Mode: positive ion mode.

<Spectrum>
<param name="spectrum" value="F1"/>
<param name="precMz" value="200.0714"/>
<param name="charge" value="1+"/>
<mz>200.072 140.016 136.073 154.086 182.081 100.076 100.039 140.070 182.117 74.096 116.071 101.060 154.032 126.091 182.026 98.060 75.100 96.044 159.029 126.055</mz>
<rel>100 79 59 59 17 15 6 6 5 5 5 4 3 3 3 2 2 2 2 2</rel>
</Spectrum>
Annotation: Ion formula C7H15NNaO2S+; adduct and structure open. Another ion of the same compound would help confirm this. Retention time: 7.9 min.

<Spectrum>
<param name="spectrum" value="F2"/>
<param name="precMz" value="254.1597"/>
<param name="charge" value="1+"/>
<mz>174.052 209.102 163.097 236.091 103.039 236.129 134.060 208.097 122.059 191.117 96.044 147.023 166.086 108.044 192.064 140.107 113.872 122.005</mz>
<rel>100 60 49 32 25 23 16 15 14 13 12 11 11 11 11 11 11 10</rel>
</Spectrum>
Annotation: Precursor loses C2H7N to 209.102, C3H9NO2 to 163.097. Small ions: 163.097 C7H15O4+. No confident formula. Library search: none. Retention time: 7.8 min.

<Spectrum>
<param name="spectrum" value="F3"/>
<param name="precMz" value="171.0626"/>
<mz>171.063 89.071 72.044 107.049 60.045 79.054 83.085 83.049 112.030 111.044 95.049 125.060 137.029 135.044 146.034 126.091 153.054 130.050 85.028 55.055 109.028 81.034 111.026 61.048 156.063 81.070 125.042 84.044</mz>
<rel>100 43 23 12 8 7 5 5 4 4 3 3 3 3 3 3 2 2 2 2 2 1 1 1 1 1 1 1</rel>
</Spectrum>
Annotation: Ion formula probably C6H12NaO4+. Another ion of the same compound would help confirm this. Retention time: 7.8 min.

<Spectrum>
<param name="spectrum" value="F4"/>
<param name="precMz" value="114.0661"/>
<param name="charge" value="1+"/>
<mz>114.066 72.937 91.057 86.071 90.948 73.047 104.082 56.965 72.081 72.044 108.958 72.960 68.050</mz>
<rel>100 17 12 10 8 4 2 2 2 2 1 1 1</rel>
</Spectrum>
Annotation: Ion formula probably C4H8N3O+. The call may need more than this one scan. Retention time: 7.9 min.

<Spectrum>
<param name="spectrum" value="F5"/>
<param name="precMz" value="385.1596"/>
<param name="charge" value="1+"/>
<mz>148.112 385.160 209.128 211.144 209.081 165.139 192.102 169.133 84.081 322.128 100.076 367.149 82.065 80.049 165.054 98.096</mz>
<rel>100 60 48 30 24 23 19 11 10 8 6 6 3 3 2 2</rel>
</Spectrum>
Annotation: Ion formula probably C17H25N2O8+. Another ion of the same compound would help confirm this. Retention time: 7.9 min.
Assigned peaks: 385.160 = C17H25N2O8+ (precursor); 367.149 = C17H23N2O7+ (loss of H2O); 322.128 = C16H20NO6+ (loss of CH5NO2); 211.144 = C11H19N2O2+; 209.128 = C11H17N2O2+; 209.081 = C11H13O4+; 192.102 = C11H14NO2+; 169.133 = C9H17N2O+; 165.139 = C10H17N2+; 148.112 = C10H14N+; 100.076 = C5H10NO+; 84.081 = C5H10N+

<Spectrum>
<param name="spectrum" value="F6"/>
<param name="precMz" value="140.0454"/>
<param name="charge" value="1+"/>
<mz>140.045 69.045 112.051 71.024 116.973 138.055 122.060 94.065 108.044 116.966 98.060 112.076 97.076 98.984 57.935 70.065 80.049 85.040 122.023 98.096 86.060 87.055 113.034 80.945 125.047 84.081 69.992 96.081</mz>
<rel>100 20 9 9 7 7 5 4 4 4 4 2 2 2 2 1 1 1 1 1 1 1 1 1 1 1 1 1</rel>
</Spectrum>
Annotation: Ion formula probably C5H6N3O2+. Retention time: 8.0 min.
Assigned peaks: 140.045 = C5H6N3O2+ (precursor); 112.051 = C4H6N3O+ (loss of CO); 85.040 = C3H5N2O+ (loss of C2HNO); 71.024 = C2H3N2O+ (loss of C3H3NO); 69.045 = C3H5N2+ (loss of C2HNO2)

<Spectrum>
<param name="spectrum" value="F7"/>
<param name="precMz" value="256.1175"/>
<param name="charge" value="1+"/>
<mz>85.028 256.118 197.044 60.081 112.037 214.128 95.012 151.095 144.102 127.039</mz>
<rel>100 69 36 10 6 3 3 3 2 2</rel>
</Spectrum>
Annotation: [M+H]+ of C12H17NO5; best candidate, uncertain: 2-furoylcarnitine, C[N+](C)(C)CC(CC(=O)[O-])OC(=O)c1ccco1. Retention time: 7.9 min.
Assigned peaks: 256.118 = C12H18NO5+ (precursor); 197.044 = C9H9O5+ (loss of C3H9N); 85.028 = C4H5O2+; 60.081 = C3H10N+
Structure candidates for C12H17NO5 [M+H]+, most likely first: 2-furoylcarnitine, C[N+](C)(C)CC(CC(=O)[O-])OC(=O)c1ccco1: 0.64; not listed: 0.36

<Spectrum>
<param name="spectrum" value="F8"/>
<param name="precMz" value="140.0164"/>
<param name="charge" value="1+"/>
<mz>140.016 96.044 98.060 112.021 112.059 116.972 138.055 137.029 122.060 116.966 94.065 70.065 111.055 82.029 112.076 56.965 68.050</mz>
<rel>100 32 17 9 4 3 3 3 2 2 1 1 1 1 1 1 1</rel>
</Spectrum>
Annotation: Ion formula probably C6H6NOS+. Retention time: 7.8 min.
Assigned peaks: 140.016 = C6H6NOS+ (precursor); 112.021 = C5H6NS+ (loss of CO); 96.044 = C5H6NO+ (loss of CS)

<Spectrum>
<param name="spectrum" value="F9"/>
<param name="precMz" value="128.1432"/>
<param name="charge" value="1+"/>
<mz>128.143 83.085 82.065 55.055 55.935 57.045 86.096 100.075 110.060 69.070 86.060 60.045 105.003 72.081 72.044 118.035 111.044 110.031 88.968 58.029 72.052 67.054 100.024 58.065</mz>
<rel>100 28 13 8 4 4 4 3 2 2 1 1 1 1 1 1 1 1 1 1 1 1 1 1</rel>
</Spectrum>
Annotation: Likely formula C8H17N ([M+H]+, ion C8H18N+). This scan alone may not settle the call. Retention time: 7.9 min.
Assigned peaks: 128.143 = C8H18N+ (precursor); 86.096 = C5H12N+ (loss of C3H6); 83.085 = C6H11+ (loss of C2H7N); 69.070 = C5H9+ (loss of C3H9N); 55.055 = C4H7+ (loss of C4H11N)
Structure candidates for C8H17N [M+H]+, most likely first: N-Ethylcyclohexylamine, CCNC1CCCCC1: 0.08; N,N-Dimethylcyclohexanamine, CN(C)C1CCCCC1: 0.07; not listed: 0.85

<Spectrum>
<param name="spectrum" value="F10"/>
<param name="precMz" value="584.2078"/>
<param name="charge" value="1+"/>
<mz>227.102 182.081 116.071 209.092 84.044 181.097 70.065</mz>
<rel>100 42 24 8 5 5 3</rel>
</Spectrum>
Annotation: Ion formula probably C25H34N3O13+. Retention time: 7.7 min.
Assigned peaks: 227.102 = C10H15N2O4+; 209.092 = C10H13N2O3+; 182.081 = C9H12NO3+; 181.097 = C9H13N2O2+; 116.071 = C5H10NO2+; 84.044 = C4H6NO+

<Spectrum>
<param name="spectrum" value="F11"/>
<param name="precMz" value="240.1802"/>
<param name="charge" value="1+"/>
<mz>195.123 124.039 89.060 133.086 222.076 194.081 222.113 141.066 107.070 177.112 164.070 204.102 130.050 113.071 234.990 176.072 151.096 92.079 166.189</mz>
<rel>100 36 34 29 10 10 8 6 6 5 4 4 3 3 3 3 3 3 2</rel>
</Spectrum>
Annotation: [M+NH4]+ of C10H22O5; best candidate, uncertain: 3,6,9,12-Tetraoxatetradecan-1-ol, CCOCCOCCOCCOCCO. Retention time: 7.7 min.
Assigned peaks: 195.123 = C8H19O5+ (loss of C2H7N); 177.112 = C8H17O4+ (loss of C2H9NO); 107.070 = C4H11O3+; 89.060 = C4H9O2+
Structure candidates for C10H22O5 [M+NH4]+, most likely first: 3,6,9,12-Tetraoxatetradecan-1-ol, CCOCCOCCOCCOCCO: 0.69; not listed: 0.31

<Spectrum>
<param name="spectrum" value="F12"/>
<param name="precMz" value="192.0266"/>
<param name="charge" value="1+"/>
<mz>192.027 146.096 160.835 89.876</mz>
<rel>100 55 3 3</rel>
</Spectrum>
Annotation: Ion formula probably C7H7NNaO4+. Another ion of the same compound would help confirm this. Retention time: 7.9 min.

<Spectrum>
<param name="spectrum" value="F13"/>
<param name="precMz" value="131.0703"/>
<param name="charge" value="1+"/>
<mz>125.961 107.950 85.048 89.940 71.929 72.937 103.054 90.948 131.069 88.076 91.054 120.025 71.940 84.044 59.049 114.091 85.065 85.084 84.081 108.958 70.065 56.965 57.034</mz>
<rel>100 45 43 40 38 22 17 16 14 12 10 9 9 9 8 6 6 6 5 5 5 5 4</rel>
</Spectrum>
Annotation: Likely inorganic or metal-containing ion. Retention time: 7.8 min.

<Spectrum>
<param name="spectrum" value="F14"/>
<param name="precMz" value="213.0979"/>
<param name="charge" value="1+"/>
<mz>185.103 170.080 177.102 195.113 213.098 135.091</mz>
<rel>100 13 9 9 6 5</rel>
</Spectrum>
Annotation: [M+H]+ of C8H12N4O3; best candidate, uncertain: CN(C=O)c1c(N)n(C)c(=O)n(C)c1=O. Retention time: 7.9 min.
Assigned peaks: 213.098 = C8H13N4O3+ (precursor); 185.103 = C7H13N4O2+ (loss of CO); 170.080 = C6H10N4O2+•
Structure candidates for C8H12N4O3 [M+H]+, most likely first: CN(C=O)c1c(N)n(C)c(=O)n(C)c1=O: 0.69; not listed: 0.31

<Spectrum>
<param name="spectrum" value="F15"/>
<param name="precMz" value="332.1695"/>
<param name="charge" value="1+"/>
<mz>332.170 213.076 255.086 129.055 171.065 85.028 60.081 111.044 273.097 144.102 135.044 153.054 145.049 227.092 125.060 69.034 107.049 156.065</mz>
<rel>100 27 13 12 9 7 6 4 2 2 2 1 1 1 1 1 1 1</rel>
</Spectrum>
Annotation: Likely the lipid CAR 8:2;O3 (C15H25NO7, [M+H]+). Retention time: 7.9 min.
Assigned peaks: 332.170 = C15H26NO7+ (precursor); 273.097 = C12H17O7+ (loss of C3H9N); 255.086 = C12H15O6+ (loss of C3H11NO); 213.076 = C10H13O5+; 171.065 = C8H11O4+; 153.054 = C8H9O3+; 145.049 = C6H9O4+; 144.102 = C7H14NO2+; 135.044 = C8H7O2+; 129.055 = C6H9O3+; 111.044 = C6H7O2+; 85.028 = C4H5O2+; 60.081 = C3H10N+

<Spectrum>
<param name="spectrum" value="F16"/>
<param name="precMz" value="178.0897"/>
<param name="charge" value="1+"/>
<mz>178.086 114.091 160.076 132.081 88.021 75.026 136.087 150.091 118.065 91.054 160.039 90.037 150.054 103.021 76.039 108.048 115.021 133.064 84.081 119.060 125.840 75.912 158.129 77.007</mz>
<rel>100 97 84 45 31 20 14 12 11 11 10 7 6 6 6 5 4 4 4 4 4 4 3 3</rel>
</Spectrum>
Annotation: Small ions: 114.091 C6H12NO+, 76.039 C2H6NO2+. No confident formula. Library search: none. Retention time: 7.9 min.

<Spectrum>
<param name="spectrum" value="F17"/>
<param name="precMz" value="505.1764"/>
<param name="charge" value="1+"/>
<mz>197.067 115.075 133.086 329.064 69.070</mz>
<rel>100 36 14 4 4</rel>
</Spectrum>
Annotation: Small ions: 133.086 C6H13O3+, 115.075 C6H11O2+. No confident formula. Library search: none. Retention time: 8.0 min.

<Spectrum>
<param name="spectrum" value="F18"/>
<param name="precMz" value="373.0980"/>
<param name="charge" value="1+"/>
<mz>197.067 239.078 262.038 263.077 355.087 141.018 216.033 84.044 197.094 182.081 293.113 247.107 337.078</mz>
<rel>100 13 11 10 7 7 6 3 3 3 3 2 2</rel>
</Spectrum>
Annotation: Precursor loses C6H8O6 to 197.067. Small ions: 141.018 C6H5O4+. Tentative formulas, best first: C13H17N4O9+, score 0.14. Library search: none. Retention time: 7.8 min.

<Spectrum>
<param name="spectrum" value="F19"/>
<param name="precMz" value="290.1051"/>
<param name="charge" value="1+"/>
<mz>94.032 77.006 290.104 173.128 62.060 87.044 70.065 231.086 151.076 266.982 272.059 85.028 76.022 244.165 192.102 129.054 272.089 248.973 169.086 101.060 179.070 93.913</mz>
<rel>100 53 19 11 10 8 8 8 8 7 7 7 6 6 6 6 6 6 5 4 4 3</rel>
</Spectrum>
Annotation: Small ions: 169.086 C9H13O3+, 151.076 C9H11O2+, 129.054 C6H9O3+, 87.044 C4H7O2+, 85.028 C4H5O2+, 70.065 C4H8N+, 62.060 C2H8NO+. Tentative formulas, best first: C12H20NO5S+, score 0.39. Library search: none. Retention time: 7.9 min.

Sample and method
Organism: Homo sapiens
Preparation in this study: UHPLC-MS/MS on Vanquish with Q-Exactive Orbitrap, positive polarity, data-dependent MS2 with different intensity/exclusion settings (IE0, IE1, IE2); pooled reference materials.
Material: urine
Method: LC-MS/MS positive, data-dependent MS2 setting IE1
Treatment: nonsmokers
Data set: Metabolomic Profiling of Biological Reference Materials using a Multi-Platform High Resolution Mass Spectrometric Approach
